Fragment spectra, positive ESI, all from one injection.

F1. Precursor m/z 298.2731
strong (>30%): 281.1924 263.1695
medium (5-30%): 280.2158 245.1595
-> Tentative composition C18H36NO2+. Some main peaks are unassigned, so the spectrum may be mixed. Elutes at 574 s.

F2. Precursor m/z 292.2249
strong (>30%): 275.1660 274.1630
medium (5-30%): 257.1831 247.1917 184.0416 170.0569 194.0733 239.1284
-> Ion formula C18H30NO2+; adduct and structure open. This scan alone may not settle the call. Some main peaks are unassigned, so the spectrum may be mixed. Elutes at 441 s.

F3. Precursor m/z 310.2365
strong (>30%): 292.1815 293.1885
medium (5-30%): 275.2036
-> Tentative composition C18H32NO3+. This ion alone may not settle the call. Some main peaks are unassigned, so the spectrum may be mixed. Elutes at 442 s.

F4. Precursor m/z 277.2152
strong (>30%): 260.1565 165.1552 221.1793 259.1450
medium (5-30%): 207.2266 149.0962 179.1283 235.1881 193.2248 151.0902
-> Ion formula C18H29O2+; adduct and structure open. This scan alone may not settle the call. Some main peaks are unassigned, so the spectrum may be mixed. Elutes at 416 s.

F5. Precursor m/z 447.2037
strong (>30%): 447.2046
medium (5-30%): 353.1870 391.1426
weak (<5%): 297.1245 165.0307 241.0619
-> Candidate ion formulas, none certain: C21H37O6P2+, score 0.41. Precursor loses C4H8 to 391.1426. Elutes at 616 s.

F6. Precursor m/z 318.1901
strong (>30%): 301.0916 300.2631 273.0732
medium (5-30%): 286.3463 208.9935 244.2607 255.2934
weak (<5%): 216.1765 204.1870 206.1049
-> Tentative composition C15H28NO6+. This scan alone may not settle the call. Some main peaks are unassigned, so the spectrum may be mixed. Elutes at 449 s.

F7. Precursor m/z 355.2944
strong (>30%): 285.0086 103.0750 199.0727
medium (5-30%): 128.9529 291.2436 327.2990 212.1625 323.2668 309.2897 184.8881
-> Reads as siloxane background ion. Elutes at 518 s.

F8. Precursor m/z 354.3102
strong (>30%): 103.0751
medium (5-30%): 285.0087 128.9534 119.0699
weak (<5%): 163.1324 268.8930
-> Reads as siloxane background ion. This scan alone may not settle the call. Elutes at 528 s.

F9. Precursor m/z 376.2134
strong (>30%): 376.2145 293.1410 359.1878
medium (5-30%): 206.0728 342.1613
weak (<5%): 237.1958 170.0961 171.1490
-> Likely formula C21H30ClN3O ([M+H]+, ion C21H31ClN3O+). Elutes at 418 s.
Annotated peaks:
  376.2145 = C21H31ClN3O+ (precursor)
  359.1878 = C21H28ClN2O+
  293.1410 = C16H22ClN2O+
  237.1958 = C14H25N2O+
  206.0728 = C12H13ClN+
  171.1490 = C9H19N2O+
  170.0961 = C12H12N+

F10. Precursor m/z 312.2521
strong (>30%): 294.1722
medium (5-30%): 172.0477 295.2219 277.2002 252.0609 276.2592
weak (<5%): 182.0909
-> Ion formula C18H34NO3+; adduct and structure open. This scan alone may not settle the call. Some main peaks are unassigned, so the spectrum may be mixed. Elutes at 414 s.

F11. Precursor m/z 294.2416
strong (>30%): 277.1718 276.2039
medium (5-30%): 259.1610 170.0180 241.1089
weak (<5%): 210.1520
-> Ion formula C18H32NO2+; adduct and structure open. This scan alone may not settle the call. Some main peaks are unassigned, so the spectrum may be mixed. Elutes at 412 s.

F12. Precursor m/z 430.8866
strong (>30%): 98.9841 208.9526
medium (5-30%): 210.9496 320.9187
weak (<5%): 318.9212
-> Reads as inorganic or metal-containing ion. Elutes at 455 s.

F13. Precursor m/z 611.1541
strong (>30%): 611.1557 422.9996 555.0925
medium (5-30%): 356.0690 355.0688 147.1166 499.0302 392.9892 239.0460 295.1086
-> Precursor loses C4H8 to 555.0925. Fragments with one fitting formula: 147.1166 C11H15+. Elutes at 530 s.

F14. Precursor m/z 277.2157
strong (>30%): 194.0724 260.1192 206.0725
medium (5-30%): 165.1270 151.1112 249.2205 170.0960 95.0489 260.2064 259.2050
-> Precursor loses H2O to 259.2050, CO to 249.2205. Fragments with one fitting formula: 165.1270 C11H17O+, 95.0489 C6H7O+. Elutes at 488 s.

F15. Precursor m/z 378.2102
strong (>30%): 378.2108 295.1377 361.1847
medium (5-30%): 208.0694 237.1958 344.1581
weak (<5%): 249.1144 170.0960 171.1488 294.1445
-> Tentative composition C21H31ClN3O+. The selected precursor is its M+2 isotope peak. Elutes at 419 s.

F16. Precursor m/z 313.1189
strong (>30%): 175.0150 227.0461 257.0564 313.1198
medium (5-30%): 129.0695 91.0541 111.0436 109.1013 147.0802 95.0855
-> Candidate ion formulas, none certain: C15H22O5P+, score 0.48. Precursor loses C4H8 to 257.0564. Fragments with one fitting formula: 129.0695 C10H9+, 109.1013 C8H13+, 95.0855 C7H11+, 91.0541 C7H7+. Elutes at 611 s.

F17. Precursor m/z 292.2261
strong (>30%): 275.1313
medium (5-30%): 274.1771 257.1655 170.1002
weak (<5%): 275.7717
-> Tentative composition C18H30NO2+. This scan alone may not settle the call. Some main peaks are unassigned, so the spectrum may be mixed. Elutes at 508 s.

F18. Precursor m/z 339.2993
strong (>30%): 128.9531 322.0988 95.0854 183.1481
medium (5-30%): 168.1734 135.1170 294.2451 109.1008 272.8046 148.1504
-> Tentative composition C20H39N2O2+. This scan alone may not settle the call. Elutes at 515 s.

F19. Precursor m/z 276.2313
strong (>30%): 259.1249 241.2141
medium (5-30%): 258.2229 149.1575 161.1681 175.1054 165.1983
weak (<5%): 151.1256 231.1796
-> Ion formula C18H30NO+; adduct and structure open. This scan alone may not settle the call. Some main peaks are unassigned, so the spectrum may be mixed. Elutes at 492 s.

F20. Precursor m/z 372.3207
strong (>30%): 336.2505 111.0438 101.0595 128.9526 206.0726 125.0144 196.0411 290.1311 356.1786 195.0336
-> Fragments with one fitting formula: 111.0438 C6H7O2+, 101.0595 C5H9O2+. Elutes at 557 s.

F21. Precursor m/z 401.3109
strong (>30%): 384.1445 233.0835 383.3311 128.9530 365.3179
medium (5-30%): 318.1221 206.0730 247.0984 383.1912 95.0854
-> Fragments with one fitting formula: 95.0854 C7H11+. Elutes at 595 s.

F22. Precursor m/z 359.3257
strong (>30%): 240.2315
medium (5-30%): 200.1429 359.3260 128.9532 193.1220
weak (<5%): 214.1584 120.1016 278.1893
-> Candidate ion formulas, none certain: C20H43N2O3+, score 0.34. Elutes at 480 s.

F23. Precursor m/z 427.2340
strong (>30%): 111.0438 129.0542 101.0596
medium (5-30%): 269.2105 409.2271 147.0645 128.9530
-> Candidate ion formulas, none certain: C19H41O6P2+, score 0.62; C20H35N4O4S+, score 0.08. The first would be C19H40O6P2 as [M+H]+. Assuming C19H41O6P2+: peaks explained: 409.2271 C19H39O5P2+, 269.2105 C16H29O3+, 129.0542 C6H9O3+, 111.0438 C6H7O2+, 101.0596 C5H9O2+. Elutes at 601 s.

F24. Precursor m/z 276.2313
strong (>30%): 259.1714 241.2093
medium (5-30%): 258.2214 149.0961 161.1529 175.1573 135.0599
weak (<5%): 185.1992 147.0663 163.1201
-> Ion formula C18H30NO+; adduct and structure open. This scan alone may not settle the call. Some main peaks are unassigned, so the spectrum may be mixed. Elutes at 548 s.

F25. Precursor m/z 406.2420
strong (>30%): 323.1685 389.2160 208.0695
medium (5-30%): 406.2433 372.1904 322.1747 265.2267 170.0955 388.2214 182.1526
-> Precursor loses NH3 to 389.2160. Fragments with one fitting formula: 170.0955 C12H12N+. Elutes at 456 s.

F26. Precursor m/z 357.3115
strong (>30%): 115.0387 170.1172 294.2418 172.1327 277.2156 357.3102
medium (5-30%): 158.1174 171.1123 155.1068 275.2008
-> Tentative composition C20H41N2O3+. Elutes at 412 s.
Annotated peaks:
  357.3102 = C20H41N2O3+ (precursor)
  294.2418 = C18H32NO2+
  172.1327 = C9H18NO2+
  171.1123 = C8H15N2O2+
  170.1172 = C9H16NO2+
  158.1174 = C8H16NO2+
  155.1068 = C9H15O2+
  115.0387 = C5H7O3+

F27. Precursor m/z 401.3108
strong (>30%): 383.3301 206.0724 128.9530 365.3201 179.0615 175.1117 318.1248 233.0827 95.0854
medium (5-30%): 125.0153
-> Fragments with one fitting formula: 95.0854 C7H11+. Elutes at 508 s.

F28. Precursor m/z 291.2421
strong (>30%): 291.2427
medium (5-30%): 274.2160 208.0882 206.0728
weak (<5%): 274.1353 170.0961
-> Precursor loses NH3 to 274.2160. Elutes at 586 s.

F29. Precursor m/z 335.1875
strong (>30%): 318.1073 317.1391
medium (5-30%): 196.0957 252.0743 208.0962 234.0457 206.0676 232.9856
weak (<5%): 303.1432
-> Ion formula C19H28ClN2O+; adduct and structure open. This scan alone may not settle the call. Some main peaks are unassigned, so the spectrum may be mixed. Elutes at 581 s.

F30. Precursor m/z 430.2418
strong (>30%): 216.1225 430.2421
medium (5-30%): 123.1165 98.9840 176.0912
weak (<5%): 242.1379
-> [M+H]+ of C21H35NO8; best candidate, uncertain: COC(=O)CCC(=O)OCCN1C(C)(C)CC(OC(=O)CCC(=O)OC)CC1(C)C. Class: Carboxylic acids and derivatives. Elutes at 483 s.
Annotated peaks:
  430.2421 = C21H36NO8+ (precursor)
  242.1379 = C12H20NO4+
  216.1225 = C10H18NO4+
  176.0912 = C7H14NO4+
  123.1165 = C9H15+
Possible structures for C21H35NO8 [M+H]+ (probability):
  COC(=O)CCC(=O)OCCN1C(C)(C)CC(OC(=O)CCC(=O)OC)CC1(C)C, p=69%
  CC1(C)CC(OC(=O)CCCC(=O)O)CC(C)(C)N1CCOC(=O)CCCC(=O)O (in silico), p=3%
  other, p=28%

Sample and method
Species: Mus musculus
Instrument: LTQ Orbitrap Velos
Preparation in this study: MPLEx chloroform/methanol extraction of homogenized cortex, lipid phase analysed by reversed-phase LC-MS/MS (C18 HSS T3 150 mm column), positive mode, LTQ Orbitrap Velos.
This injection: time: 1 days; treatment: wild-type West Nile virus; method: LC-MS/MS lipidomics, positive mode, C18 150 mm; material: brain cortex; strain: C57BL/6J; extract: MPLEx chloroform/methanol, lipid phase
Title: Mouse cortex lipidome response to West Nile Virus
Keywords: omics, lipidomics, WNV
